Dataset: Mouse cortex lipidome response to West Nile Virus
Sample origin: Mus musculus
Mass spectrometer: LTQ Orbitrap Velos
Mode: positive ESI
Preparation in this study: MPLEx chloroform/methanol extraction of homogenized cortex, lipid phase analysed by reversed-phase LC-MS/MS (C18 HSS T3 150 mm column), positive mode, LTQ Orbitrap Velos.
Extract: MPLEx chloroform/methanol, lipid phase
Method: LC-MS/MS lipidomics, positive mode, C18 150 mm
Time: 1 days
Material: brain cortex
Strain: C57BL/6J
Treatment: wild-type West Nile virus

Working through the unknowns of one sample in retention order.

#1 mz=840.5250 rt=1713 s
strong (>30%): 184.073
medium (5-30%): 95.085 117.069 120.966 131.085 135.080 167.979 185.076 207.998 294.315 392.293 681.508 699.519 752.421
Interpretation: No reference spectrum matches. Formula: undetermined. By mass alone: 131.085 C10H11+, 117.069 C9H9+, 95.085 C7H11+.

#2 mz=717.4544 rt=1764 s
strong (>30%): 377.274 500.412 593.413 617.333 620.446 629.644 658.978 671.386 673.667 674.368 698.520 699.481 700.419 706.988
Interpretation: Ion formula probably C42H61N4O6+. This scan alone may not settle the call.

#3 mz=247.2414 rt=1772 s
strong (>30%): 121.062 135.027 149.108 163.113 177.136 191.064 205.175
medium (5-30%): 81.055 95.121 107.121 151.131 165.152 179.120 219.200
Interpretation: Composition C18H31+; not identified further. This scan alone may not settle the call. Some main peaks are unassigned, so the spectrum may be mixed.

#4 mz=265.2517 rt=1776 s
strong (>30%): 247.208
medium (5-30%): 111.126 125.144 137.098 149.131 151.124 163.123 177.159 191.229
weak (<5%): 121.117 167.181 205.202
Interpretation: Composition C18H33O+; not identified further. This scan alone may not settle the call. Some main peaks are unassigned, so the spectrum may be mixed.

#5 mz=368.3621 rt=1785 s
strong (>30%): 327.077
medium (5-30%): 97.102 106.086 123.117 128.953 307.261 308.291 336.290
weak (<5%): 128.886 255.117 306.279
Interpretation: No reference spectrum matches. Formula: undetermined. By mass alone: 123.117 C9H15+, 106.086 C4H12NO2+, 97.102 C7H13+.

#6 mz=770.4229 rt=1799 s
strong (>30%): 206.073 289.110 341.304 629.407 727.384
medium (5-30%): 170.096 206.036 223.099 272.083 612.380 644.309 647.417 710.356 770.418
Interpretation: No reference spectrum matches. Formula: undetermined. Mass differences fit C2H8NO4P to 629.407. By mass alone: 170.096 C12H12N+.

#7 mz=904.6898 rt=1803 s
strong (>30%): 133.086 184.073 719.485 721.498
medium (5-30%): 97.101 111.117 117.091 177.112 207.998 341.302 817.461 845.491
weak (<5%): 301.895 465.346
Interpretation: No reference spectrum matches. Formula: undetermined. By mass alone: 133.086 C6H13O3+, 117.091 C6H13O2+, 111.117 C8H15+, 97.101 C7H13+.

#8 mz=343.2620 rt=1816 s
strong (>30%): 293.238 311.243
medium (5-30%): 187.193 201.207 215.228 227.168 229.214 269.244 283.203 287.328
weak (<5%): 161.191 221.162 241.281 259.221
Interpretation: Composition C23H35O2+; not identified further. This scan alone may not settle the call. Some main peaks are unassigned, so the spectrum may be mixed.

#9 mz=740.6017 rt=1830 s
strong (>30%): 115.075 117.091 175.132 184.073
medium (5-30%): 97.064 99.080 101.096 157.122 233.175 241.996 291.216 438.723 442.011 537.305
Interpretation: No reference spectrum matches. Formula: undetermined. By mass alone: 117.091 C6H13O2+, 115.075 C6H11O2+, 101.096 C6H13O+, 99.080 C6H11O+, 97.064 C6H9O+.

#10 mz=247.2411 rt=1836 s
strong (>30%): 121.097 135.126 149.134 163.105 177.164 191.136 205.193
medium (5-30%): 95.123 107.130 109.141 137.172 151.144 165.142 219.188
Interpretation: Ion formula probably C18H31+. Some main peaks are unassigned, so the spectrum may be mixed.

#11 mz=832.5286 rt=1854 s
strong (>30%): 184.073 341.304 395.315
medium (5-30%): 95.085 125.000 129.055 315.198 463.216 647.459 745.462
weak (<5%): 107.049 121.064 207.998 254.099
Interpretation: Ion formula probably C43H79NO12P+. This scan alone may not settle the call. (p = 0.67).
Peak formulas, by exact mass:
  95.085 = C7H11+
  121.064 = C8H9O+
  125.000 = C2H6O4P+
  129.055 = C6H9O3+
  184.073 = C5H15NO4P+
  341.304 = C21H41O3+
  395.315 = C24H43O4+
  745.462 = C39H70O11P+ loss of C4H9NO

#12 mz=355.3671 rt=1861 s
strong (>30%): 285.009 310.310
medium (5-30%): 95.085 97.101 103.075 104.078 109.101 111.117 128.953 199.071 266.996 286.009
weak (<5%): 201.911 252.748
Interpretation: Likely siloxane background ion. (p = 0.95)

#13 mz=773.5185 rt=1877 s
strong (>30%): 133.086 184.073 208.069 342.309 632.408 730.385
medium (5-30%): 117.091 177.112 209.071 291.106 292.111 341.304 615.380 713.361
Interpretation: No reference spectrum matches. Formula: undetermined. By mass alone: 133.086 C6H13O3+, 117.091 C6H13O2+.

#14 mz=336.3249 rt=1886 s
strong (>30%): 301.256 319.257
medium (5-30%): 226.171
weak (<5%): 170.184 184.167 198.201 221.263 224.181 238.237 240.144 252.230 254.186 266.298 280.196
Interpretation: Composition C22H42NO+; not identified further. This scan alone may not settle the call. Some main peaks are unassigned, so the spectrum may be mixed.

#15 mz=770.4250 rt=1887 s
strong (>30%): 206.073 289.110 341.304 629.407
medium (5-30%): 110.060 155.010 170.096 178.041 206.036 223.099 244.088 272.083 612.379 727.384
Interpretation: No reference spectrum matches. Formula: undetermined. Mass differences fit C2H8NO4P to 629.407. By mass alone: 170.096 C12H12N+, 110.060 C6H8NO+.

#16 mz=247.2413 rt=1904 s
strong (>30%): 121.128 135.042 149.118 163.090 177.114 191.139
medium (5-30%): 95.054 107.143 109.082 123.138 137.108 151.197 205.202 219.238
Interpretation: Composition C18H31+; not identified further. This scan alone may not settle the call. Some main peaks are unassigned, so the spectrum may be mixed.

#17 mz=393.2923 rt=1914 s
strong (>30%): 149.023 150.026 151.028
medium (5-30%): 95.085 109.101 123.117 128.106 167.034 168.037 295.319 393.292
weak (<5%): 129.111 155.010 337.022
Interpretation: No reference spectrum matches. Formula: undetermined. By mass alone: 123.117 C9H15+, 109.101 C8H13+, 95.085 C7H11+.

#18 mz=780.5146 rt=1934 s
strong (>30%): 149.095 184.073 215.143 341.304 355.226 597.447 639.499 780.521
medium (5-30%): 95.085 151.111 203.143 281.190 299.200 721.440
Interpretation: Ion formula probably C43H75NO9P+. (p = 0.54).
Peak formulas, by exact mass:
  95.085 = C7H11+
  149.095 = C10H13O+
  151.111 = C10H15O+
  184.073 = C5H15NO4P+
  203.143 = C14H19O+
  215.143 = C15H19O+
  281.190 = C20H25O+
  299.200 = C20H27O2+
  341.304 = C21H41O3+
  355.226 = C23H31O3+
  597.447 = C31H66O8P+ loss of C12H9NO
  639.499 = C41H67O5+ loss of C2H8NO4P
  780.521 = C43H75NO9P+ (precursor)

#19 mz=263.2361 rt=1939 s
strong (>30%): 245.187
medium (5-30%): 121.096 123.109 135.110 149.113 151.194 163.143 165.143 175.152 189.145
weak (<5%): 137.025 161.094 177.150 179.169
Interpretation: Composition C18H31O+; not identified further. This scan alone may not settle the call. Some main peaks are unassigned, so the spectrum may be mixed.

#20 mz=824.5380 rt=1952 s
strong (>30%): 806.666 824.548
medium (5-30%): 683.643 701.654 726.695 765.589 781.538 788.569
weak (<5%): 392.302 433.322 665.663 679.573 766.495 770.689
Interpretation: Composition C45H79NO10P+; not identified further. This scan alone may not settle the call.

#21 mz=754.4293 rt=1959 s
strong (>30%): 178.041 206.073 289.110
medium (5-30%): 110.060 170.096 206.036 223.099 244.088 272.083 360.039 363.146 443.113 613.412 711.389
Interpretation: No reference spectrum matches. Formula: undetermined. Mass differences fit C2H8NO4P to 613.412. By mass alone: 170.096 C12H12N+, 110.060 C6H8NO+.

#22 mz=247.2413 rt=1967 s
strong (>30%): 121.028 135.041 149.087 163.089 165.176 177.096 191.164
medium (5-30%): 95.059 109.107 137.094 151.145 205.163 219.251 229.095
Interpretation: Composition C18H31+; not identified further. This scan alone may not settle the call. Some main peaks are unassigned, so the spectrum may be mixed.

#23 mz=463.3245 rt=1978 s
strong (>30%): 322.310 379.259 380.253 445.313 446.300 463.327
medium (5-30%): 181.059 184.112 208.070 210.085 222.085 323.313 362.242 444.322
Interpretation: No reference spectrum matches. Candidate ion formulas, none certain: C23H44N4NaO4+ (84% of fragment height). Mass differences fit NH3 to 446.300.

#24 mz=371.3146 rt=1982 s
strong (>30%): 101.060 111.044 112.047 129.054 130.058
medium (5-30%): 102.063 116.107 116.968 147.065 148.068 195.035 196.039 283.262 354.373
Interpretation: Tentatively Di(2-ethylhexyl) adipate, CCCCC(CC)COC(=O)CCCCC(=O)OCC(CC)CCCC (C22H42O4, [M+H]+). Class: Fatty Acyls. (p = 0.70).
Candidates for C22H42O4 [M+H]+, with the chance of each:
  Di(2-ethylhexyl) adipate, CCCCC(CC)COC(=O)CCCCC(=O)OCC(CC)CCCC 70%
  Dioctyl adipate, CCCCCCCCOC(=O)CCCCC(=O)OCCCCCCCC 8%
  none of these 22%
Peak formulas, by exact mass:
  101.060 = C5H9O2+
  111.044 = C6H7O2+
  129.054 = C6H9O3+
  147.065 = C6H11O4+
  283.262 = C18H35O2+ loss of C4H8O2

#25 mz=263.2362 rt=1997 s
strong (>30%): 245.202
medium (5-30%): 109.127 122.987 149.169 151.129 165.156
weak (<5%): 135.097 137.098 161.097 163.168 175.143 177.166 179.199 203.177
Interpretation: Composition C18H31O+; not identified further. This scan alone may not settle the call. Some main peaks are unassigned, so the spectrum may be mixed.

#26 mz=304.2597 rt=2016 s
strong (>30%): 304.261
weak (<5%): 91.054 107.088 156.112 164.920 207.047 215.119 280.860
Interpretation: Composition C18H35NNaO+; not identified further. This ion alone may not settle the call.

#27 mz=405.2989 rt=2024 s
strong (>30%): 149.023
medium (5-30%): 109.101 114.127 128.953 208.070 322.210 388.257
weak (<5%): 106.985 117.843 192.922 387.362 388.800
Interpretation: Ion formula probably C25H41O4+. (p = 0.66).
Peak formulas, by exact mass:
  109.101 = C8H13+
  149.023 = C8H5O3+

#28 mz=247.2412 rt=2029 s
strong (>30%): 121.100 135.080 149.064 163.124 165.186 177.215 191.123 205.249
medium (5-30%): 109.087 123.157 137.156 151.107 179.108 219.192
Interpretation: Composition C18H31+; not identified further. This scan alone may not settle the call. Some main peaks are unassigned, so the spectrum may be mixed.

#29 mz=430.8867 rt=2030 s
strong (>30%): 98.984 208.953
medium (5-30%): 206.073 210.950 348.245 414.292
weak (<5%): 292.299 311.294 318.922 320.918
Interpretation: Likely inorganic or metal-containing ion. This scan alone may not settle the call. (p = 0.78)
